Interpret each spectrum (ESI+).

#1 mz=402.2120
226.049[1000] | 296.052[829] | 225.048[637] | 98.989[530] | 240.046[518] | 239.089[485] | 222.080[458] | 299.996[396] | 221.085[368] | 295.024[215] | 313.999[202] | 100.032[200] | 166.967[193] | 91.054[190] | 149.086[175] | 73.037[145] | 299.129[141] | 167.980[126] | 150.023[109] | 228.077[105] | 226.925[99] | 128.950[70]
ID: Likely siloxane background ion. This scan alone may not settle the call. Confidence 0.93. Retention 305 s.

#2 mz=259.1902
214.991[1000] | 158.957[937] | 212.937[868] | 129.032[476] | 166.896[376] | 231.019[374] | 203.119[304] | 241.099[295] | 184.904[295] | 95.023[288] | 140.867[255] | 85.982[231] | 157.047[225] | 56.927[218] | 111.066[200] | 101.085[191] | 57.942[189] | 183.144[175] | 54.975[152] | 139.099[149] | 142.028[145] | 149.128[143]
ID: Not annotated. Retention 305 s.

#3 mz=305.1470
164.994[1000] | 99.031[982] | 182.901[798] | 164.111[724] | 72.992[136] (C2HO3+) | 200.850[121] | 176.160[114] | 201.189[111] | 122.947[109] | 80.974[103] | 102.104[102] | 113.033[95] | 204.104[79] | 288.027[75] | 145.025[72] (C7H6NaO2+) | 253.168[72] | 90.939[70] | 228.249[66] | 57.044[62] (C2H5N2+) | 126.086[60] | 85.015[55] | 69.048[52]
ID: Composition C14H22N2NaO4+; not identified further. This scan alone may not settle the call. Confidence 0.94. Retention 305 s.

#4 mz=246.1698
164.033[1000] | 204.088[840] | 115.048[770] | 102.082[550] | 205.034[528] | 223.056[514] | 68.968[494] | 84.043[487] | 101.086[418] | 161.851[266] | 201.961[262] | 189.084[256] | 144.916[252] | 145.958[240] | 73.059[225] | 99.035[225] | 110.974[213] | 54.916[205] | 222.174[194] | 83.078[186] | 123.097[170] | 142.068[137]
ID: Ion formula probably C12H24NO4+. Much of the strong signal is not assigned to this ion. Retention 305 s.

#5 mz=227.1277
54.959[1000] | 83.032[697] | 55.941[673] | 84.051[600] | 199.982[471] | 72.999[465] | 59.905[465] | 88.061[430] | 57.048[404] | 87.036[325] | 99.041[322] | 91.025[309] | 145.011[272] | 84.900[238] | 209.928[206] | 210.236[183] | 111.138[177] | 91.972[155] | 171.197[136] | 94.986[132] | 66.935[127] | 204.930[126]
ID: Ion formula probably C12H19O4+. Much of the strong signal is not assigned to this ion. Retention 306 s.

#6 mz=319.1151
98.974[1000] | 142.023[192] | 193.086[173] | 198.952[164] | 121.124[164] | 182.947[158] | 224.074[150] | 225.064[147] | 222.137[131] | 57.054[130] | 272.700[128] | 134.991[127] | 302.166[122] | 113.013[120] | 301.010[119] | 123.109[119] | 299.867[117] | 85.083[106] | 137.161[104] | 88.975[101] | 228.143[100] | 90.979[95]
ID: Ion formula probably C15H20NaO6+. Much of the strong signal is not assigned to this ion. Retention 306 s.

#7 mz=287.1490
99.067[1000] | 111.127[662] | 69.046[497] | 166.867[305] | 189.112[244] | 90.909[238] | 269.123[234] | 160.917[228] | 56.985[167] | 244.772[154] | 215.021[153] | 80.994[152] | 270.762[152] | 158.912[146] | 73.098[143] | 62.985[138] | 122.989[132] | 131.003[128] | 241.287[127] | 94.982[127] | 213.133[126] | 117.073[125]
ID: No annotation. Retention 306 s.

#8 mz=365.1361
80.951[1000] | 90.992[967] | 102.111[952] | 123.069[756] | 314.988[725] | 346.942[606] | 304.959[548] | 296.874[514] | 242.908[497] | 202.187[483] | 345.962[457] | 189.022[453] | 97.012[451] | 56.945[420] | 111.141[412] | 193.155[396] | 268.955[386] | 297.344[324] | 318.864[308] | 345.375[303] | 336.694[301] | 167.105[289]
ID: Ion formula probably C20H22NaO5+. This ion alone may not settle the call. Retention 306 s.

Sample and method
Organism: Homo sapiens
Instrument: Orbitrap Eclipse
Method: MS/MS in quadrupole linear ion trap
Material: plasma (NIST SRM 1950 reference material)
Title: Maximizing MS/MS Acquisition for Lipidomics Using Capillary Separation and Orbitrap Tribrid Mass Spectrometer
